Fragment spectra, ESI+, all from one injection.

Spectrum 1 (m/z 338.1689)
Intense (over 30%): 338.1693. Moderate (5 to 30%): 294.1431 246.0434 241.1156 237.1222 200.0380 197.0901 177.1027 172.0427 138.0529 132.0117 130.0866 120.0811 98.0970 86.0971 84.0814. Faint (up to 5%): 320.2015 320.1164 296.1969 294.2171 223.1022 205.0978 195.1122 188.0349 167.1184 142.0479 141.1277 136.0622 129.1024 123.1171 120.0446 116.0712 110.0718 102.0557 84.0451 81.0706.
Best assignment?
Ion formula probably C14H25N3NaO5+. Retention time: 1.5 min.
Annotated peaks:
- 338.1693 C14H25N3NaO5+ precursor
- 294.1431 C12H21N3NaO4+ (C2H4O lost)
- 241.1156 C9H18N2NaO4+ (C5H7NO lost)
- 237.1222 C10H18N2NaO3+
- 205.0978 C11H13N2O2+
- 197.0901 C7H14N2NaO3+
- 177.1027 C10H13N2O+
- 167.1184 C9H15N2O+
- 142.0479 C4H9NNaO3+
- 141.1277 C9H17O+
- 138.0529 C5H9NNaO2+
- 130.0866 C6H12NO2+
- 129.1024 C6H13N2O+
- 123.1171 C9H15+
- 120.0811 C8H10N+
- 120.0446 C7H6NO+
- 116.0712 C5H10NO2+
- 110.0718 C5H8N3+
- 102.0557 C4H8NO2+
- 98.0970 C6H12N+
- 86.0971 C5H12N+
- 84.0814 C5H10N+
- 84.0451 C4H6NO+
- 81.0706 C6H9+

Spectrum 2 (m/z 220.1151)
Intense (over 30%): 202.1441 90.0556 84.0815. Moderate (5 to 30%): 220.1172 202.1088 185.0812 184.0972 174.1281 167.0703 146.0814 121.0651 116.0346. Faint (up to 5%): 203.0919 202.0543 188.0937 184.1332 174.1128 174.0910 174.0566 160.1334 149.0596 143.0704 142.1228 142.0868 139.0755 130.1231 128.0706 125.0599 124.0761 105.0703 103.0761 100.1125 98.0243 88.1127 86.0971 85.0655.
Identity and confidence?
Small ions: 174.1281 C12H16N+, 146.0814 C6H12NO3+, 84.0815 C5H10N+. Commonly read as 84.0815 (lysine or pipecolate immonium), though other structures fit. Formula: undetermined. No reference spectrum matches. Retention time: 1.5 min.

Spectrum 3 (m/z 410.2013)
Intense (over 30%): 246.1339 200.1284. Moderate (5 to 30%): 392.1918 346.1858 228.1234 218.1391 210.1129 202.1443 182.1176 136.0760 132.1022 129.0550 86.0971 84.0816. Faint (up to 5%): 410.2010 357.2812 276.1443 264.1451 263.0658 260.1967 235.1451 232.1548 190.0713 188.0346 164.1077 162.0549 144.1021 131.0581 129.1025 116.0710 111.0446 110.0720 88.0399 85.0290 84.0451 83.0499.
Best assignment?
C17H32NO10+; most likely C17H31NO10 as [M+H]+. No structure assigned. Retention time: 1.6 min.
Annotated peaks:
- 410.2010 C17H32NO10+ precursor
- 392.1918 C17H30NO9+ (H2O lost)
- 346.1858 C16H28NO7+ (CH2O2 + H2O lost)
- 246.1339 C11H20NO5+
- 228.1234 C11H18NO4+
- 218.1391 C10H20NO4+
- 210.1129 C11H16NO3+
- 202.1443 C10H20NO3+
- 200.1284 C10H18NO3+
- 182.1176 C10H16NO2+
- 162.0549 C9H8NO2+
- 136.0760 C8H10NO+
- 132.1022 C6H14NO2+
- 129.0550 C6H9O3+
- 111.0446 C6H7O2+
- 86.0971 C5H12N+
- 84.0816 C5H10N+

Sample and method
Organism: Mus musculus
Mass spectrometer: Q Exactive
Study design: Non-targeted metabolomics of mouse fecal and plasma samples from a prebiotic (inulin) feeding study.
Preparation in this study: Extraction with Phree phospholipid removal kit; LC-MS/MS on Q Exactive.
Treatment: inulin prebiotic
Material: feces
Extract: Phree phospholipid removal kit
Study: Plasma and Fecal Samples
